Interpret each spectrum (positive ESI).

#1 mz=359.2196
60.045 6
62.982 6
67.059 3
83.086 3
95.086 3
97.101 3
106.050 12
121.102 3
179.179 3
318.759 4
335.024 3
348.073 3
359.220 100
Composition C20H32NaO4+; not identified further. This ion alone may not settle the call. Eluted at 5.3 min.

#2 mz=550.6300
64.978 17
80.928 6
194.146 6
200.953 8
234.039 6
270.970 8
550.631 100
Likely inorganic or metal-containing ion. Estimated probability 0.65. Eluted at 7.2 min.

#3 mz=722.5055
57.070 15 C4H9+
71.086 42 C5H11+
85.101 20 C6H13+
87.044 23 C4H7O2+
89.060 100 C4H9O2+
91.889 5
121.065 10 C8H9O+
133.086 56 C6H13O3+
135.081 6 C9H11O+
147.081 13 C10H11O+
165.091 5 C10H13O2+
177.113 9 C8H17O4+
247.206 15 C17H27O+
291.233 19 C19H31O2+
[M+NH4]+ of C37H68O12; a weak lead is CCCCCCCCCc1ccc(OCCOCCOCCOCCOCCOCCOCCOCCOCCOCCOCCO)cc1 or something close to it. Class: Phenol ethers. Estimated probability 0.52. Eluted at 5.7 min.
Possible structures for C37H68O12 [M+NH4]+ (probability): CCCCCCCCCc1ccc(OCCOCCOCCOCCOCCOCCOCCOCCOCCOCCOCCO)cc1: 0.37; CCCCCCC(C)(C)c1ccc(OCCOCCOCCOCCOCCOCCOCCOCCOCCOCCOCCO)cc1: 0.11; CCC(C)CCC(CC)c1ccc(OCCOCCOCCOCCOCCOCCOCCOCCOCCOCCOCCO)cc1: 0.06; none of these: 0.46

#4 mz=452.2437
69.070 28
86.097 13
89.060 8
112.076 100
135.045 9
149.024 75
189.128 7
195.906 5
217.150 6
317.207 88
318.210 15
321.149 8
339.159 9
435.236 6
Fragments with one fitting formula: 112.076 C6H10NO+, 89.060 C4H9O2+, 86.097 C5H12N+, 69.070 C5H9+. Formula: undetermined. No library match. Eluted at 6.3 min.

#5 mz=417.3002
57.070 4
64.978 4
71.086 5 C5H11+
81.070 5 C6H9+
83.086 4
95.086 6 C7H11+
109.102 5 C8H13+
137.060 7 C8H9O2+
137.097 4
165.091 100 C10H13O2+
166.095 13
191.107 4 C12H15O2+
195.139 4 C12H19O2+
265.217 8 C17H29O2+
Likely formula C26H40O4 ([M+H]+, ion C26H41O4+). Estimated probability 0.84. Eluted at 6.1 min.

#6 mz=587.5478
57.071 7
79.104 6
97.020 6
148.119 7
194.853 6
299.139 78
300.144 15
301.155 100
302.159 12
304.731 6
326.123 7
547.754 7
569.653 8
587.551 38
Formula: undetermined. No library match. Eluted at 7.4 min.

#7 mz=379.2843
67.055 67 C5H7+
81.034 30 C5H5O+
81.070 100 C6H9+
95.086 95 C7H11+
107.086 23 C8H11+
109.101 52 C8H13+
113.060 23 C6H9O2+
121.102 29 C9H13+
123.117 23 C9H15+
133.102 25 C10H13+
135.118 20 C10H15+
137.133 21 C10H17+
301.253 43 C21H33O+
339.191 25
Likely formula C23H38O4 ([M+H]+, ion C23H39O4+). Estimated probability 0.81. Eluted at 5.5 min.
Possible structures for C23H38O4 [M+H]+ (probability): Persenone A, CCCCCC=CCC=CCCCCCC=CC(=O)CC(O)COC(C)=O: 0.18; none of these: 0.82

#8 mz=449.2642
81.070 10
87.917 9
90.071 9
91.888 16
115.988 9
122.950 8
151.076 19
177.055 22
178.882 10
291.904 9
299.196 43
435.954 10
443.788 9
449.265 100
Fragments with one fitting formula: 151.076 C9H11O2+, 81.070 C6H9+. Formula: undetermined. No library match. Eluted at 6.3 min.

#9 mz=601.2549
69.070 12 C5H9+
86.097 57 C5H12N+
91.888 13
112.076 86 C6H10NO+
140.069 8
149.024 100 C8H5O3+
201.056 14 C12H9O3+
286.145 12 C17H20NO3+
359.091 7 C22H15O5+
394.129 11 C22H20NO6+
488.170 16
489.173 8
516.167 11 C29H26NO8+
541.146 7
Likely formula C34H36N2O8 ([M+H]+, ion C34H37N2O8+). Class: Benzodioxoles. Estimated probability 0.77. Eluted at 5.5 min.

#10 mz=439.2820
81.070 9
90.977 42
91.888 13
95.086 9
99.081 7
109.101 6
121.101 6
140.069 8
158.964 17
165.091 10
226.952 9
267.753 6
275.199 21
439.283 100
Composition C26H40NaO4+; not identified further. This ion alone may not settle the call. Eluted at 6.1 min.

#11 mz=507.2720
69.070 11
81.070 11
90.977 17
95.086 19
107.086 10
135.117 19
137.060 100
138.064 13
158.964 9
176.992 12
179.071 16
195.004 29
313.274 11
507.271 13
Fragments with one fitting formula: 137.060 C8H9O2+, 135.117 C10H15+, 107.086 C8H11+, 95.086 C7H11+, 81.070 C6H9+, 69.070 C5H9+. Formula: undetermined. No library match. Eluted at 5.5 min.

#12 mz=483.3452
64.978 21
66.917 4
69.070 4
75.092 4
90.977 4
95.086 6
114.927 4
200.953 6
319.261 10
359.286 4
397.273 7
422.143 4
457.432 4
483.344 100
Ion formula probably C26H47N2O6+. A better scan would help confirm this. Eluted at 6.2 min.

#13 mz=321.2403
55.055 25 C4H7+
67.055 85 C5H7+
69.070 46 C5H9+
79.054 32 C6H7+
81.034 26 C5H5O+
81.070 100 C6H9+
83.086 25 C6H11+
87.044 53 C4H7O2+
93.070 44 C7H9+
95.086 93 C7H11+
107.086 29 C8H11+
109.101 39 C8H13+
113.060 45 C6H9O2+
121.101 39 C9H13+
Ion formula probably C18H34NaO3+. Estimated probability 0.78. Eluted at 6.2 min.

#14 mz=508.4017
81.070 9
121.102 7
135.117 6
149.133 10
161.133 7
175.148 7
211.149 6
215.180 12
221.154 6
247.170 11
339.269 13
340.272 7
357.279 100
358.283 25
Likely formula C30H50O5 ([M+NH4]+, ion C30H54NO5+). Some main peaks are unassigned, so the spectrum may be mixed. Eluted at 6.7 min.

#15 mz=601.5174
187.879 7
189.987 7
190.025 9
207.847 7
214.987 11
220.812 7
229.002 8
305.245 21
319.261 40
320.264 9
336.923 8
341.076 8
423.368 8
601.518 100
Composition C37H70NaO4+; not identified further. This ion alone may not settle the call. Eluted at 8.2 min.

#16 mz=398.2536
71.086 9 C5H11+
95.086 10 C7H11+
129.055 10 C6H9O3+
131.049 9 C9H7O+
137.060 100 C8H9O2+
163.076 68 C10H11O2+
177.091 19 C11H13O2+
257.152 65
258.154 14
261.185 27 C17H25O2+
357.204 35
358.208 12
379.315 10
380.317 10
Ion formula probably C21H36NO6+. This ion alone may not settle the call. Estimated probability 0.60. Eluted at 5.4 min.

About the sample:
Species: Homo sapiens
MS platform: Q Exactive
Extract: methanol-water (1:1)
Material: feces
Treatment: vegan diet
Material form: aqueous
Method: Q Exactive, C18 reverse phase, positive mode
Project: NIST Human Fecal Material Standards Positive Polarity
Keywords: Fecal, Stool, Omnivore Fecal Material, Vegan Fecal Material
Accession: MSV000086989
